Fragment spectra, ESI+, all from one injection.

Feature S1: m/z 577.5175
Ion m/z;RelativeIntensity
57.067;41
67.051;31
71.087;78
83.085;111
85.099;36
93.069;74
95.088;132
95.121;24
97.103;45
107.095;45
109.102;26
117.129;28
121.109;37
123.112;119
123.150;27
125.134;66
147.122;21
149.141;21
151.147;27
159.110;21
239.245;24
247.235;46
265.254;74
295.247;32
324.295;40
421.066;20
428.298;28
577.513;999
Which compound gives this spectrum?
By mass alone: 109.102 C8H13+, 93.069 C7H9+, 83.085 C6H11+. No confident formula. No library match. Eluted at 5.1 min.

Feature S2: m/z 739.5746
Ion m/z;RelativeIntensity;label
86.096;125;C5H12N+
146.982;96;C2H5NaO4P+
313.271;82;
361.270;35;
510.181;79;
556.507;353;
599.506;298;
680.498;999;C37H72NNaO6P+ (C3H9N lost)
681.492;127;C36H71N2NaO6P+ (C4H10 lost)
739.571;919;precursor
Annotation?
Likely the lipid SM 35:1;O2 (C40H81N2O6P, [M+Na]+). Estimated probability 0.78. Eluted at 5.1 min.

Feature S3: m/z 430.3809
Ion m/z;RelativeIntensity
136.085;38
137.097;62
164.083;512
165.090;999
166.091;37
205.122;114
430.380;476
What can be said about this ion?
By mass alone: 137.097 C9H13O+. Formula candidates: C25H53NO2P+, score 0.09. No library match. Eluted at 5.3 min.

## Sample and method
Species: Canis lupus familiaris
Method: LC-QTOF CSH column, positive mode, MS/MS
Material: colon contents (pooled)
Data set: Metabolomics Workbench ST000328 - GNPS - Primary metabolites at different points along dog gastrointestinal tract (CSH chromatography)
Tags: Metabolomics Workbench, ST000328, Metabolomics
MassIVE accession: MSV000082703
